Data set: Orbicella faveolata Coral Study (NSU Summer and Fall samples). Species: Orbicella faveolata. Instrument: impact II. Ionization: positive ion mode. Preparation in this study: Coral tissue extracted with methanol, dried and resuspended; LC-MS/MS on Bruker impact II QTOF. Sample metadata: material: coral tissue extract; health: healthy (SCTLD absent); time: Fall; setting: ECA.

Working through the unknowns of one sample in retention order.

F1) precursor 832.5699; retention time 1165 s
832.5685 : 143
830.5619 : 47
184.0728 : 999
104.1066 : 44 "C5H14NO+"
Annotation?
Likely formula C44H82NO11P ([M+H]+, ion C44H83NO11P+). Likely class: Glycerophospholipids. (p = 0.82).
Ranked candidates for C44H82NO11P [M+H]+: p-isopgf2-pc, CCCCCCCCCCCCCCCC(=O)OCC(COP(=O)([O-])OCC[N+](C)(C)C)OC(=O)CCCC=CCC1C(O)CC(O)C1C=CC(O)CCCCC: 30%; CCC=CCC(O)C=CC1OC(O)CC(O)C1CC=CCCCC(=O)OC(COCCCCCCCCCCCCCCCC)COP(=O)([O-])OCC[N+](C)(C)C: 6%; CCCCCCCCCCCCCCC=COC(COC(=O)CCCC=CCC1C(O)CC(O)OC1C=CC(O)CCCCC)COP(=O)([O-])OCC[N+](C)(C)C: 6%; CCCCCCCCCCCCCCCCOCC(COP(=O)([O-])OCC[N+](C)(C)C)OC(=O)CCCC=CCC1C2CC(OO2)C1C=CC(CCCCC)OO: 5%; CCCCCCCCCCCCCCC=COC(COC(=O)CCCCC(=O)CC1C(O)CC(O)C1C=CC(O)CCCCC)COP(=O)([O-])OCC[N+](C)(C)C: 4%; none of these: 49%

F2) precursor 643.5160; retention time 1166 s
643.5152 : 212 "C36H72N2O5P+ precursor"
625.5054 : 170 "C36H70N2O4P+ loss of H2O"
518.4920 : 999 "C34H64NO2+"
500.4819 : 307 "C34H62NO+"
280.2638 : 250 "C18H34NO+"
262.2524 : 702 "C18H32N+"
184.0734 : 68
147.1171 : 27
126.0308 : 46 "C2H9NO3P+"
119.0852 : 68 "C9H11+"
109.1009 : 63 "C8H13+"
97.1008 : 60 "C7H13+"
95.0853 : 118 "C7H11+"
83.0850 : 62 "C6H11+"
81.0698 : 89 "C6H9+"
67.0540 : 26
What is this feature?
Likely formula C36H71N2O5P ([M+H]+, ion C36H72N2O5P+). (p = 0.73).
Ranked candidates for C36H71N2O5P [M+H]+: CCCCCCCCCC=CCCC=CC(O)C(COP(=O)(O)CCN)NC(=O)CCCCCCCCCCCCCCC: 57%; none of these: 43%

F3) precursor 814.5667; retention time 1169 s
814.5692 : 261 "C46H82NNaO7P+ precursor"
755.4979 : 30
631.5059 : 24
184.0729 : 999
86.0963 : 83 "C5H12N+"
Best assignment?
Tentative composition C46H82NNaO7P+. A better scan would help confirm this. (p = 0.69)
